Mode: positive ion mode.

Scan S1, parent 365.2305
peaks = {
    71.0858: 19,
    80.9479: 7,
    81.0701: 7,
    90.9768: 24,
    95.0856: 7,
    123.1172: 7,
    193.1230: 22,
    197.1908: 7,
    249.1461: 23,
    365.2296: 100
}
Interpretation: Small ions: 123.1172 C9H15+, 95.0856 C7H11+, 81.0701 C6H9+, 71.0858 C5H11+. RT 294 s.

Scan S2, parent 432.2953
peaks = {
    74.0967: 12,
    90.9765: 7,
    105.0337: (12, "C7H5O+"),
    107.0856: (14, "C8H11+"),
    119.0857: (100, "C9H11+"),
    120.0891: 14,
    125.0963: (8, "C8H13O+"),
    135.0807: (48, "C9H11O+"),
    163.0752: (14, "C10H11O2+"),
    227.1281: (9, "C12H19O4+")
}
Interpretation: Ion formula probably C22H42NO7+. RT 294 s.

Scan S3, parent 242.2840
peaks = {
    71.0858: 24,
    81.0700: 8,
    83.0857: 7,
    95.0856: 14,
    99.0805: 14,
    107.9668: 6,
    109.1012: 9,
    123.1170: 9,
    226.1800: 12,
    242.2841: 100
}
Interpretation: The ion is C16H36N+. RT 294 s.

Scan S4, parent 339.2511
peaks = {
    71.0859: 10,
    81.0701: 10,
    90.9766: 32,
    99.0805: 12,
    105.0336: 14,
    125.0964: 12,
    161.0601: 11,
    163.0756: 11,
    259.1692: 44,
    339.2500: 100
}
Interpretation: Small ions: 125.0964 C8H13O+, 99.0805 C6H11O+, 81.0701 C6H9+, 71.0859 C5H11+. RT 295 s.

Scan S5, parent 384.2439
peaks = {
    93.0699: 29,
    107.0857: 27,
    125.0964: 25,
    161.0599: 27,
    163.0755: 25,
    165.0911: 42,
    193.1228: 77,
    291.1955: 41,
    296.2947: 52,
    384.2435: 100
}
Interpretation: Small ions: 165.0911 C10H13O2+, 125.0964 C8H13O+, 107.0857 C8H11+, 93.0699 C7H9+. RT 298 s.

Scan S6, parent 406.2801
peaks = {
    57.0703: (23, "C4H9+"),
    97.1012: (20, "C7H13+"),
    125.0963: (31, "C8H13O+"),
    127.1120: (14, "C8H15O+"),
    171.1015: (11, "C9H15O3+"),
    189.1124: (22, "C9H17O4+"),
    201.1489: (100, "C11H21O3+"),
    227.1277: 38,
    245.1383: (40, "C12H21O5+"),
    371.2428: (21, "C20H35O6+ (loss of H2O + NH3)")
}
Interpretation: Ion formula probably C20H40NO7+. RT 300 s.

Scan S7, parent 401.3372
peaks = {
    88.0757: (11, "C4H10NO+"),
    105.0336: (5, "C7H5O+"),
    109.1013: 3,
    123.0806: 3,
    127.1119: 3,
    163.0753: (11, "C10H11O2+"),
    282.2790: (100, "C18H36NO+"),
    283.2823: 20,
    361.2322: 4,
    401.3366: (6, "C22H45N2O4+ precursor")
}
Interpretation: [M+H]+ of C22H44N2O4; a weak lead is CCCCCCCCCCCCCCCC(=O)NCCN(CCO)CC(=O)O or something close to it. Likely class: Carboxylic acids and derivatives. RT 307 s.
Structure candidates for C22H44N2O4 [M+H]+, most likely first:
  CCCCCCCCCCCCCCCC(=O)NCCN(CCO)CC(=O)O 63%
  none of these 37%

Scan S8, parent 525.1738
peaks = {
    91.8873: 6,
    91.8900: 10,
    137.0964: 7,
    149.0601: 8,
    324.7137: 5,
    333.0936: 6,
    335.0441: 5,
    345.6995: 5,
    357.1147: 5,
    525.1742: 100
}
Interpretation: The ion is C26H30NaO10+. Another ion of the same compound would help confirm this. RT 307 s.

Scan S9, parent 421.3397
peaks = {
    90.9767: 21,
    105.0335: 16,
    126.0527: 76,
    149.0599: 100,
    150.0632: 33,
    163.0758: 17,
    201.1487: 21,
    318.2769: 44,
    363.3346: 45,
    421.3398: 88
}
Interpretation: No confident match or formula. RT 312 s.

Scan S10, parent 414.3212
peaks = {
    71.0858: (12, "C5H11+"),
    81.0700: (13, "C6H9+"),
    90.9769: 15,
    105.0337: (20, "C7H5O+"),
    119.0857: (100, "C9H11+"),
    135.0806: (13, "C9H11O+"),
    149.0601: (21, "C9H9O2+"),
    163.0753: (43, "C10H11O2+"),
    277.2162: 25,
    351.2528: (26, "C21H35O4+ (loss of C2H9NO)")
}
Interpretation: Ion C23H44NO5+, likely [M+NH4]+ of C23H40O5; structure open. A better scan would help confirm this. RT 313 s.

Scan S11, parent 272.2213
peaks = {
    57.0703: (10, "C4H9+"),
    69.0702: (6, "C5H9+"),
    71.0858: (8, "C5H11+"),
    81.0700: (7, "C6H9+"),
    90.0549: (100, "C3H8NO2+"),
    90.9766: 27,
    95.0855: (13, "C7H11+"),
    97.0648: (9, "C6H9O+"),
    97.1014: (6, "C7H13+"),
    109.1014: (6, "C8H13+")
}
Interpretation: A weak lead: FA 12:0 amide of alanine, C15H29NO3, [M+H]+. RT 316 s.

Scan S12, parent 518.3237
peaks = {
    86.0964: (18, "C5H12N+"),
    91.8894: 13,
    95.0855: (14, "C7H11+"),
    104.1070: (100, "C5H14NO+"),
    105.0336: (16, "C7H5O+"),
    135.1171: (14, "C10H15+"),
    146.9820: 15,
    149.0599: (60, "C9H9O2+"),
    163.0753: (15, "C10H11O2+"),
    459.2494: 14
}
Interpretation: Ion formula probably C26H49NO7P+. The call may need more than this one scan. RT 317 s.

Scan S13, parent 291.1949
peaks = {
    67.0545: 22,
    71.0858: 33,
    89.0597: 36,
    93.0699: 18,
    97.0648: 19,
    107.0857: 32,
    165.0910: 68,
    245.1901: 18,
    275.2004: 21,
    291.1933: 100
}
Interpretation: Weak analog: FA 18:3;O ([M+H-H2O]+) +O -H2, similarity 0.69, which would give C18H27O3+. Ranked ion formulas (unconfirmed): C18H27O3+, score 0.82. Assuming C18H27O3+: main product ions: 245.1901 C17H25O+, 165.0910 C10H13O2+, 107.0857 C8H11+, 97.0648 C6H9O+, 93.0699 C7H9+, 71.0858 C5H11+, 67.0545 C5H7+. Neutral losses: CH2O2 to 245.1901. RT 322 s.

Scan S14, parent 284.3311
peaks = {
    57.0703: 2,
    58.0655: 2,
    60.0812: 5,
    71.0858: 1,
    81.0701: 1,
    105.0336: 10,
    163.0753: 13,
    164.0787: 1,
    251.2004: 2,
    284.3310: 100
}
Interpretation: Ion formula probably C19H42N+. RT 324 s.

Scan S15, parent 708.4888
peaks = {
    57.0703: (40, "C4H9+"),
    87.0441: (22, "C4H7O2+"),
    89.0597: (72, "C4H9O2+"),
    121.0650: (12, "C8H9O+"),
    133.0861: (43, "C6H13O3+"),
    233.1899: (18, "C16H25O+"),
    277.2160: (20, "C18H29O2+"),
    365.1359: 100,
    366.1391: (99, "C14H24NO10+"),
    367.1417: 16
}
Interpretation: The ion is C36H70NO12+. Likely class: Benzene and substituted derivatives. RT 326 s.

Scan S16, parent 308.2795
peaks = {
    57.0704: (38, "C4H9+"),
    71.0858: (35, "C5H11+"),
    81.0699: (18, "C6H9+"),
    89.0597: 100,
    90.9766: 24,
    133.0861: 29,
    151.0964: (73, "C6H15O4+"),
    193.1226: 30,
    245.1901: 23,
    291.1960: 39
}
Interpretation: [M+NH4]+ of C16H34O4; a weak lead is 2-[2-(2-decoxyethoxy)ethoxy]ethanol, CCCCCCCCCCOCCOCCOCCO or something close to it. Likely class: Organooxygen compounds. RT 326 s.
Structure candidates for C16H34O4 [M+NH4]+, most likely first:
  2-[2-(2-decoxyethoxy)ethoxy]ethanol, CCCCCCCCCCOCCOCCOCCO 38%
  2-[2-[2-(7-methylnonoxy)ethoxy]ethoxy]ethanol, CCC(C)CCCCCCOCCOCCOCCO 4%
  2-[2-[2-(8-methylnonoxy)ethoxy]ethoxy]ethanol, CC(C)CCCCCCCOCCOCCOCCO 4%
  none of these 54%

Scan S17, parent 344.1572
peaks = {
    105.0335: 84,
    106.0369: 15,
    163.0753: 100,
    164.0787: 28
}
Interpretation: [M+H]+ of C20H22O5; best candidate, uncertain: Di(propylene glycol) dibenzoate, CC(COCC(C)OC(=O)c1ccccc1)OC(=O)c1ccccc1. Likely class: Benzene and substituted derivatives. What was isolated is the M+1 isotope of that ion. RT 338 s.

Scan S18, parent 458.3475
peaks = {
    57.0703: (100, "C4H9+"),
    87.0441: (26, "C4H7O2+"),
    89.0597: 47,
    119.0856: (46, "C9H11+"),
    121.0648: (37, "C8H9O+"),
    133.0862: 30,
    135.0806: (25, "C9H11O+"),
    147.0808: (31, "C10H11O+"),
    165.0911: (43, "C10H13O2+"),
    277.2156: 67
}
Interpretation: Ion formula probably C25H48NO6+. The call may need more than this one scan. RT 344 s.
Structure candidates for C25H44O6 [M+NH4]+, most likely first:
  CCCCCCC(C)(C)c1ccc(OCCOCCOCCOCCOCCO)cc1 14%
  CCCCCCCCCc1ccc(OCCOCCOCCOCCOCCO)cc1 11%
  none of these 75%

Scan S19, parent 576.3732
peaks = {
    57.0703: (21, "C4H9+"),
    97.1013: (39, "C7H13+"),
    125.0963: (53, "C8H13O+"),
    171.1016: (16, "C9H15O3+"),
    189.1124: (46, "C9H17O4+"),
    227.1277: (100, "C12H19O4+"),
    228.1314: 16,
    371.2426: (52, "C20H35O6+"),
    397.2221: 27,
    415.2324: (16, "C21H35O8+")
}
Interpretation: Ion formula probably C29H54NO10+. RT 346 s.

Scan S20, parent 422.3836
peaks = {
    57.0703: (40, "C4H9+"),
    71.0858: (37, "C5H11+"),
    85.1013: (24, "C6H13+"),
    89.0597: 100,
    133.0862: 61,
    163.0753: 17,
    177.1123: 8,
    195.1231: (15, "C8H19O5+"),
    239.1489: 32,
    377.3255: (10, "C21H45O5+ (loss of C2H7N)")
}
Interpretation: [M+NH4]+ of C23H48O5; a weak lead is 2-[2-[2-(2-pentadecoxyethoxy)ethoxy]ethoxy]ethanol, CCCCCCCCCCCCCCCOCCOCCOCCOCCO or something close to it. Likely class: Organooxygen compounds. RT 359 s.
Structure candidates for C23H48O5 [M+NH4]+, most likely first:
  2-[2-[2-(2-pentadecoxyethoxy)ethoxy]ethoxy]ethanol, CCCCCCCCCCCCCCCOCCOCCOCCOCCO 58%
  none of these 42%

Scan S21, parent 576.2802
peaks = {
    105.0336: (34, "C7H5O+"),
    106.0369: 2,
    163.0753: (100, "C10H11O2+"),
    164.0788: 10
}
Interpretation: Ion C30H42NO10+, likely [M+NH4]+ of C30H38O10; structure open. RT 360 s.

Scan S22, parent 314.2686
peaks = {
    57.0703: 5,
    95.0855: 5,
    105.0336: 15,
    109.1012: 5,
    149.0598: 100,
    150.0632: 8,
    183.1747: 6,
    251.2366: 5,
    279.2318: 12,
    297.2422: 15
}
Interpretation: The ion is C18H36NO3+. RT 374 s.

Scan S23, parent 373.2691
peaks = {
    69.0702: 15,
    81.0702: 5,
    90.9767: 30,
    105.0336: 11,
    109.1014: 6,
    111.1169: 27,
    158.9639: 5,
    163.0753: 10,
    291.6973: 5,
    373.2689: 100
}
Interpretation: Small ions: 111.1169 C8H15+, 109.1014 C8H13+, 81.0702 C6H9+, 69.0702 C5H9+. RT 384 s.

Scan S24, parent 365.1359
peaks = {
    57.0703: (39, "C4H9+"),
    71.0858: (25, "C5H11+"),
    85.1012: (15, "C6H13+"),
    89.0597: 41,
    105.0336: (15, "C7H5O+"),
    133.0862: 12,
    151.0966: (46, "C6H15O4+"),
    163.0753: (27, "C10H11O2+"),
    185.1539: 33,
    365.1358: (100, "C20H22NaO5+ precursor")
}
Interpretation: [M+Na]+ of C20H22O5; best candidate, uncertain: Di(propylene glycol) dibenzoate, CC(COCC(C)OC(=O)c1ccccc1)OC(=O)c1ccccc1. Likely class: Benzene and substituted derivatives. Another ion of the same compound would help confirm this. RT 387 s.

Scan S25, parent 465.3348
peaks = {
    57.0704: (57, "C4H9+"),
    71.0858: (51, "C5H11+"),
    85.1013: (38, "C6H13+"),
    89.0597: 93,
    91.8887: 8,
    133.0862: 59,
    239.1491: 39,
    385.1790: 16,
    449.3838: 8,
    465.3348: (100, "C29H46NaO3+ precursor")
}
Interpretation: Ion formula probably C29H46NaO3+. Another ion of the same compound would help confirm this. RT 392 s.

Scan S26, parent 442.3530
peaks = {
    69.0702: (4, "C5H9+"),
    76.0759: (7, "C3H10NO+"),
    81.0700: (6, "C6H9+"),
    86.0601: (7, "C4H8NO+"),
    95.0855: (6, "C7H11+"),
    170.1180: (5, "C9H16NO2+"),
    188.1284: (100, "C9H18NO3+"),
    189.1320: 9,
    206.1389: (12, "C9H20NO4+"),
    385.1786: 4
}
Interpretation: Ion C25H48NO5+, likely [M+H]+ of C25H47NO5; structure open. Likely class: Fatty Acyls. RT 393 s.

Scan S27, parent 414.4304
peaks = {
    60.0448: (97, "C2H6NO+"),
    71.0859: (16, "C5H11+"),
    81.0699: (23, "C6H9+"),
    95.0855: (29, "C7H11+"),
    97.1013: (22, "C7H13+"),
    109.1015: (16, "C8H13+"),
    119.0857: 100,
    396.4196: (64, "C26H54NO+ (loss of H2O)"),
    397.4240: 18,
    414.4303: (18, "C26H56NO2+ precursor")
}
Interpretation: Ion C26H56NO2+, likely [M+H]+ of C26H55NO2; structure open. RT 397 s.

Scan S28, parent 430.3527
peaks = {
    69.0701: (5, "C5H9+"),
    76.0758: (7, "C3H10NO+"),
    86.0601: (6, "C4H8NO+"),
    90.9766: 10,
    95.0856: (5, "C7H11+"),
    119.0857: (25, "C9H11+"),
    135.0806: (9, "C9H11O+"),
    188.1284: (100, "C9H18NO3+"),
    189.1319: 7,
    206.1390: (15, "C9H20NO4+")
}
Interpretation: Ion formula probably C24H48NO5+. Another ion of the same compound would help confirm this. RT 399 s.

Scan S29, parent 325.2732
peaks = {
    57.0703: (64, "C4H9+"),
    71.0858: (53, "C5H11+"),
    81.0700: (64, "C6H9+"),
    90.9767: 62,
    95.0855: (40, "C7H11+"),
    121.1013: (31, "C9H13+"),
    141.1276: (76, "C9H17O+"),
    183.1383: (100, "C11H19O2+"),
    279.2317: (49, "C18H31O2+ (loss of C2H6O)"),
    325.2714: (40, "C20H37O3+ precursor")
}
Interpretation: Ion C20H37O3+, likely [M+H]+ of C20H36O3; structure open. RT 409 s.

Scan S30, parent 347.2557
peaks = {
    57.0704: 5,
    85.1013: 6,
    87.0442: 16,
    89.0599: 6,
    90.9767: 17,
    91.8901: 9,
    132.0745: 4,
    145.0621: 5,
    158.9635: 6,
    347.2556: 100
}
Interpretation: The ion is C20H36NaO3+. Another ion of the same compound would help confirm this. RT 410 s.

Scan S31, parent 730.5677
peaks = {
    57.0705: (18, "C4H9+"),
    71.0859: (17, "C5H11+"),
    81.0702: (9, "C6H9+"),
    85.1014: (18, "C6H13+"),
    87.0443: (13, "C4H7O2+"),
    89.0597: (100, "C4H9O2+"),
    91.8895: 13,
    133.0862: (42, "C6H13O3+"),
    177.1126: (15, "C8H17O4+"),
    643.4209: 7
}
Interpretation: [M+NH4]+ of C37H76O12; a weak lead is CCCCCCCCCCCCCCCOCCOCCOCCOCCOCCOCCOCCOCCOCCOCCOCCO or something close to it. Likely class: Organooxygen compounds. RT 410 s.
Structure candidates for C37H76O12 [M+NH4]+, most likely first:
  CCCCCCCCCCCCCCCOCCOCCOCCOCCOCCOCCOCCOCCOCCOCCOCCO 50%
  none of these 50%

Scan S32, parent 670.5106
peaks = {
    71.0858: 2,
    89.0598: (19, "C4H9O2+"),
    133.0863: (9, "C6H13O3+"),
    235.0714: 2,
    239.8658: 2,
    283.2631: (100, "C18H35O2+"),
    284.2666: 26,
    287.2119: 2,
    486.7908: 3,
    625.3736: 3
}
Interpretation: [M+NH4]+ of C34H68O11; a weak lead is CCCCCCCCCCCCCCCC(=O)OCCOCCOCCOCCOCCOCCOCCOCCOCCO or something close to it. Likely class: Fatty Acyls. RT 411 s.
Structure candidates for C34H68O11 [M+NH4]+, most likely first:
  CCCCCCCCCCCCCCCC(=O)OCCOCCOCCOCCOCCOCCOCCOCCOCCO 70%
  none of these 30%

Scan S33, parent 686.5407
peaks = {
    57.0703: (26, "C4H9+"),
    71.0858: (32, "C5H11+"),
    73.0651: (10, "C4H9O+"),
    85.1013: (22, "C6H13+"),
    87.0441: (10, "C4H7O2+"),
    89.0597: (100, "C4H9O2+"),
    97.1011: (11, "C7H13+"),
    117.0913: (8, "C6H13O2+"),
    133.0862: (52, "C6H13O3+"),
    177.1124: (10, "C8H17O4+")
}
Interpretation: [M+NH4]+ of C35H72O11; a weak lead is CCCCCCCCCCCCCCCOCCOCCOCCOCCOCCOCCOCCOCCOCCOCCO or something close to it. Likely class: Organooxygen compounds. RT 412 s.
Structure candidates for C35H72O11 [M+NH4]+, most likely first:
  CCCCCCCCCCCCCCCOCCOCCOCCOCCOCCOCCOCCOCCOCCOCCO 40%
  none of these 60%

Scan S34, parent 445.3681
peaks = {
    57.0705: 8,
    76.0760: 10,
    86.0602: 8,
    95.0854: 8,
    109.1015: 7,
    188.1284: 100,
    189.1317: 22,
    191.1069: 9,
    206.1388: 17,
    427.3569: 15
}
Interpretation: Small ions: 109.1015 C8H13+, 95.0854 C7H11+, 86.0602 C4H8NO+, 76.0760 C3H10NO+. RT 414 s.

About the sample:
Organism or sample type: Homo sapiens
Instrument: Q Exactive
Study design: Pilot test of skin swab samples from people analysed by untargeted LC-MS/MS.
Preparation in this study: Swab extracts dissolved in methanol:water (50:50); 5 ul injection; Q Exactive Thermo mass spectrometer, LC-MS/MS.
This injection: extract: methanol:water (50:50); material: skin swab; method: Q Exactive, LC-MS/MS
Title: CMI Loreal pilot swab samples test
